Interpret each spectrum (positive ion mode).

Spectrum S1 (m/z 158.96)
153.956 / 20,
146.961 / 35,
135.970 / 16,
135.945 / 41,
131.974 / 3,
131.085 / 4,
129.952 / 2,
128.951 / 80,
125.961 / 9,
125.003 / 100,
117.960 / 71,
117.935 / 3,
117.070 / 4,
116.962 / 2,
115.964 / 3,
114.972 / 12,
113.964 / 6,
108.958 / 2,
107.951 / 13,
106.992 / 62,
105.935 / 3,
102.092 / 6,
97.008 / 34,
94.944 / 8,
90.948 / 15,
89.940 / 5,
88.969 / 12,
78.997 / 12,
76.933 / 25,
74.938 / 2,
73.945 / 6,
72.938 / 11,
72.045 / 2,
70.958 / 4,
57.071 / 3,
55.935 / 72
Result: Likely calcium adduct ion: CaC4H2NO2Na+. Retention time: 269 s.

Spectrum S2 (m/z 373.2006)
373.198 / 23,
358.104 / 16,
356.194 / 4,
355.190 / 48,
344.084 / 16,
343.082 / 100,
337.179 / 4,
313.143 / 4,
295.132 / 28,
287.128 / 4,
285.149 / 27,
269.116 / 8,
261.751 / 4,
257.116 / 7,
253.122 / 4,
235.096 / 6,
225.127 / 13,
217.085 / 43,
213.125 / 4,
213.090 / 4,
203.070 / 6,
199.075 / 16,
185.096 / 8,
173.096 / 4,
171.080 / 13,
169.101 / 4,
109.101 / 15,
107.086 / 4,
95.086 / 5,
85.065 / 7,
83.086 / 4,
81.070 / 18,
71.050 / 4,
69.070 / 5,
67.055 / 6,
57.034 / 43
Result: Low-mass fragments fit 109.101 C8H13+, 95.086 C7H11+, 85.065 C5H9O+, 81.070 C6H9+, 69.070 C5H9+, 67.055 C5H7+, 57.034 C3H5O+. Formula: undetermined. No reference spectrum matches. Retention time: 270 s.

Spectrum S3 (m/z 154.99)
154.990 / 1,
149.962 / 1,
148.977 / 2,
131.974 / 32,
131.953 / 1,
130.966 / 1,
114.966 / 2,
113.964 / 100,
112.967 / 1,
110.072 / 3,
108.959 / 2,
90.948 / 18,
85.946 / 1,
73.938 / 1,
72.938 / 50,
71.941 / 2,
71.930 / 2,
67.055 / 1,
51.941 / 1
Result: Reads as inorganic or metal-containing ion. Retention time: 271 s.

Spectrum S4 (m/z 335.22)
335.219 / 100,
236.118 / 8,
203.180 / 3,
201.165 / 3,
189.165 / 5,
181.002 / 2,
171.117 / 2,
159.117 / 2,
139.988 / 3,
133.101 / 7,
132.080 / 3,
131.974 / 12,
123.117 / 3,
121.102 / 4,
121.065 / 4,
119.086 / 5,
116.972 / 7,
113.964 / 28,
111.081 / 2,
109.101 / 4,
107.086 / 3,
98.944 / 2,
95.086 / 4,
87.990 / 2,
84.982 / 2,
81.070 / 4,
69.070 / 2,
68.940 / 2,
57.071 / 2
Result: Low-mass fragments fit 171.117 C13H15+, 159.117 C12H15+, 133.101 C10H13+, 123.117 C9H15+, 121.065 C8H9O+, 119.086 C9H11+, 111.081 C7H11O+, 109.101 C8H13+, 107.086 C8H11+, 95.086 C7H11+, 81.070 C6H9+, 69.070 C5H9+, 57.071 C4H9+. Formula: undetermined. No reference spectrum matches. Retention time: 271 s.

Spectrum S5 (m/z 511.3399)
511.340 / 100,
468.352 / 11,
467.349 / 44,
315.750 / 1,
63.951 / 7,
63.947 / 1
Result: Formula: undetermined. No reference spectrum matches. Retention time: 271 s.

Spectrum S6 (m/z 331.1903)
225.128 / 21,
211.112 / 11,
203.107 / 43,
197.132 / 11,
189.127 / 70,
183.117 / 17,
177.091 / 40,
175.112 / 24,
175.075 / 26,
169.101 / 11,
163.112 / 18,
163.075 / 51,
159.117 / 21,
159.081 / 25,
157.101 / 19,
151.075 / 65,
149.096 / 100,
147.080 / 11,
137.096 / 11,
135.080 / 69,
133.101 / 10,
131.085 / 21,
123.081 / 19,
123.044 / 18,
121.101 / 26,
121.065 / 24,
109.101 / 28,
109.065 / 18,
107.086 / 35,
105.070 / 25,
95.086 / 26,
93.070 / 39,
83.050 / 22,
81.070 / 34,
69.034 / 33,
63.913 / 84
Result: Low-mass fragments fit 169.101 C13H13+, 163.112 C11H15O+, 159.117 C12H15+, 157.101 C12H13+, 137.096 C9H13O+, 135.080 C9H11O+, 133.101 C10H13+, 131.085 C10H11+, 123.081 C8H11O+, 123.044 C7H7O2+, 121.065 C8H9O+, 109.101 C8H13+, 109.065 C7H9O+, 107.086 C8H11+, 105.070 C8H9+, 95.086 C7H11+, 93.070 C7H9+, 83.050 C5H7O+, 81.070 C6H9+, 69.034 C4H5O+. Formula: undetermined. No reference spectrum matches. Retention time: 273 s.

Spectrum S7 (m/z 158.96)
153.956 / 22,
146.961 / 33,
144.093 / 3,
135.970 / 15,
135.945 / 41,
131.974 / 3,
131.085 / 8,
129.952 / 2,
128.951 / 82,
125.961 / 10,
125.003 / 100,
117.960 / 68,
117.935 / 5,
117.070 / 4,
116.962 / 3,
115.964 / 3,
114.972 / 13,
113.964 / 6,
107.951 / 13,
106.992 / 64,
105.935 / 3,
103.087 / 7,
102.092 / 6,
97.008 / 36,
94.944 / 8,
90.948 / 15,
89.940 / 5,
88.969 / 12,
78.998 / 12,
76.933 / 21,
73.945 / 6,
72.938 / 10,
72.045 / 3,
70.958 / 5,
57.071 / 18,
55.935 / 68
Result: Likely calcium adduct ion: CaC4H2NO2Na+. Retention time: 274 s.

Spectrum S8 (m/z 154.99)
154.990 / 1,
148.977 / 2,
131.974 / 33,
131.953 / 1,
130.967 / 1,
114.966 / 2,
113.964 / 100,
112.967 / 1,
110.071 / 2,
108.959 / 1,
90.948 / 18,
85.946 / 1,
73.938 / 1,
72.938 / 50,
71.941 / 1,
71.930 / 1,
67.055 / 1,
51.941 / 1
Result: Reads as inorganic or metal-containing ion. Retention time: 274 s.

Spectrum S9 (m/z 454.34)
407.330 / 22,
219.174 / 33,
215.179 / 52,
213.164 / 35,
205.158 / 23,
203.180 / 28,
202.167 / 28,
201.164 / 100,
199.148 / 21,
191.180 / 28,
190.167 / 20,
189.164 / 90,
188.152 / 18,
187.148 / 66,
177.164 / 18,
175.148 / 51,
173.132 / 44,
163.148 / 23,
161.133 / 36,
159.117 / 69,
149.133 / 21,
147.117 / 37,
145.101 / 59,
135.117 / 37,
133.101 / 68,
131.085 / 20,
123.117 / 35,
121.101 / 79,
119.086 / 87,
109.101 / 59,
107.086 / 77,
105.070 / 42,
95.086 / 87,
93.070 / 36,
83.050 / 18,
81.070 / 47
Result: Composition C30H45O3+; not identified further. The selected precursor is its M+1 isotope peak. Retention time: 275 s.

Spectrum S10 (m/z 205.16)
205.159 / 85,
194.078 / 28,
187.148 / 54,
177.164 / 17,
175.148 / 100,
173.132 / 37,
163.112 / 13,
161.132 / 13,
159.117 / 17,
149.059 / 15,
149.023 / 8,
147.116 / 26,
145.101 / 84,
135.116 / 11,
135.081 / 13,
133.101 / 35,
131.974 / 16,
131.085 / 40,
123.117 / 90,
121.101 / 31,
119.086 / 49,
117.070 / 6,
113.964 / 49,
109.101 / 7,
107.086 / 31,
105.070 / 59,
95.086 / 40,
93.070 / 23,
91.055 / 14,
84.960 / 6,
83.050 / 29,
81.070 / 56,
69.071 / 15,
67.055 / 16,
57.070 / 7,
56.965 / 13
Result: Low-mass fragments fit 173.132 C13H17+, 163.112 C11H15O+, 159.117 C12H15+, 145.101 C11H13+, 135.081 C9H11O+, 133.101 C10H13+, 131.085 C10H11+, 123.117 C9H15+, 119.086 C9H11+, 117.070 C9H9+, 109.101 C8H13+, 107.086 C8H11+, 105.070 C8H9+, 95.086 C7H11+, 93.070 C7H9+, 91.055 C7H7+, 83.050 C5H7O+, 81.070 C6H9+, 69.071 C5H9+, 67.055 C5H7+, 57.070 C4H9+. Formula: undetermined. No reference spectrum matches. Retention time: 275 s.

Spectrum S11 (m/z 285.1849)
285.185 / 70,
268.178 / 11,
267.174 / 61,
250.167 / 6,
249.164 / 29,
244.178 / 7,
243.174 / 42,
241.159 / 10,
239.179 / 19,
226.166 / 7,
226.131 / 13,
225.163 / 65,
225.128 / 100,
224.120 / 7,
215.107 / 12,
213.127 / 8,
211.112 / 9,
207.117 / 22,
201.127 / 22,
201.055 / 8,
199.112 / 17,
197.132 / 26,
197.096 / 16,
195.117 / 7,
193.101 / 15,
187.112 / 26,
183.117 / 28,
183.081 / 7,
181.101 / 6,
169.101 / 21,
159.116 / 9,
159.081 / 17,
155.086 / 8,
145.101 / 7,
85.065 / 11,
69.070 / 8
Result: Low-mass fragments fit 169.101 C13H13+, 155.086 C12H11+, 145.101 C11H13+, 85.065 C5H9O+, 69.070 C5H9+. Formula: undetermined. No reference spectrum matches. Retention time: 275 s.

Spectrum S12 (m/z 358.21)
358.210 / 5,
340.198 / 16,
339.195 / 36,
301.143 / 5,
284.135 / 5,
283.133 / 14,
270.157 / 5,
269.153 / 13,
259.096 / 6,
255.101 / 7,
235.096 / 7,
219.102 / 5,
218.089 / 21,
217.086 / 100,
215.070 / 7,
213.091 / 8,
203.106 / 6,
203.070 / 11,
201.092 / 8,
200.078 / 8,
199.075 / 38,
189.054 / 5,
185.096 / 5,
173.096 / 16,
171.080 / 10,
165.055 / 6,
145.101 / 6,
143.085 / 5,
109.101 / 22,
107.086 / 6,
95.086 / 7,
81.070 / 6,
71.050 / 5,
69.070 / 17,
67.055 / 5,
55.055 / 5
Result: Composition C22H29O4+; not identified further. The selected precursor is its M+1 isotope peak. Retention time: 277 s.

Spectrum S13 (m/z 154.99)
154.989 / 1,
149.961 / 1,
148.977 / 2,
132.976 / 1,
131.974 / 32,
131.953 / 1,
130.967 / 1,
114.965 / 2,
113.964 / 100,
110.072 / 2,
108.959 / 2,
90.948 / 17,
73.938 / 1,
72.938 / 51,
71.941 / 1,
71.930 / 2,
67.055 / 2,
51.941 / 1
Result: Reads as inorganic or metal-containing ion. Retention time: 278 s.

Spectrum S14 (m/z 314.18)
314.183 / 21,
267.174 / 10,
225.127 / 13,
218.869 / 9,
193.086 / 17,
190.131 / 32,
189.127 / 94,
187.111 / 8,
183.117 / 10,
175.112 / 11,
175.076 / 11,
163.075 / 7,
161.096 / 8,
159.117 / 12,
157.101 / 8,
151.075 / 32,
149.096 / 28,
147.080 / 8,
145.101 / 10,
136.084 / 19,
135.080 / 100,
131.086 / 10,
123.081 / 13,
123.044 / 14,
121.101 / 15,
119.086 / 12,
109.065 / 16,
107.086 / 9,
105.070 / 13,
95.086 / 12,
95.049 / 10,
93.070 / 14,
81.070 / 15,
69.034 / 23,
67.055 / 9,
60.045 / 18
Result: Low-mass fragments fit 135.080 C9H11O+, 123.081 C8H11O+, 123.044 C7H7O2+, 119.086 C9H11+, 109.065 C7H9O+, 107.086 C8H11+, 105.070 C8H9+, 95.086 C7H11+, 95.049 C6H7O+, 93.070 C7H9+, 81.070 C6H9+, 69.034 C4H5O+, 67.055 C5H7+, 60.045 C2H6NO+. Formula: undetermined. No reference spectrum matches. Retention time: 278 s.

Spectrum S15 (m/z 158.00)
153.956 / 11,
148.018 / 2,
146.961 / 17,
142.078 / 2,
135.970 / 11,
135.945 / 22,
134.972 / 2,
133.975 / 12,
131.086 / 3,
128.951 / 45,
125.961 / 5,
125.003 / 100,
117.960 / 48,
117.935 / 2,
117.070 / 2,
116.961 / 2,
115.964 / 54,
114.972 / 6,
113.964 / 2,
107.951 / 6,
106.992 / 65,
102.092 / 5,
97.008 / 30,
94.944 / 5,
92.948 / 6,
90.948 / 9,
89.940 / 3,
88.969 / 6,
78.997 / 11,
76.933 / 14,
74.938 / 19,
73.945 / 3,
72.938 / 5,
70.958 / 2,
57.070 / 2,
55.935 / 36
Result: Reads as inorganic or metal-containing ion. This scan alone may not settle the call. Retention time: 278 s.

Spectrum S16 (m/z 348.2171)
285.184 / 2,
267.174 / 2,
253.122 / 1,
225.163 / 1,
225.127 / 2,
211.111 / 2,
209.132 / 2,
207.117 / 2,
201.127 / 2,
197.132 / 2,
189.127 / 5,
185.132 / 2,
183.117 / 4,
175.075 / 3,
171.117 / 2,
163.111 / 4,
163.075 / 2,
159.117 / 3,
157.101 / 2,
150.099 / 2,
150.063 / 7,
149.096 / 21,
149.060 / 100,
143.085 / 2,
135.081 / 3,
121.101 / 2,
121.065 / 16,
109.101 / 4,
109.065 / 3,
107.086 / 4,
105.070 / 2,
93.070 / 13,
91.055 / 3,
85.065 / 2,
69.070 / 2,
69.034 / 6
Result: Low-mass fragments fit 121.065 C8H9O+, 93.070 C7H9+, 69.034 C4H5O+. Formula: undetermined. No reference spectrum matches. Retention time: 281 s.

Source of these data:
Species: Euphorbiaceae
Instrument: Q-Exactive Plus
Preparation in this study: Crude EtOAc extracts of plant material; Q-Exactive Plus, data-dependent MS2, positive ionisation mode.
Extract: ethyl acetate
Setting: New Caledonia
Material: plant crude extract
Method: Q-Exactive Plus, ddMS2, positive mode
Title: New Caledonian Euphorbiaceae part1
Keywords: euphorbiaceae, new-caledonia
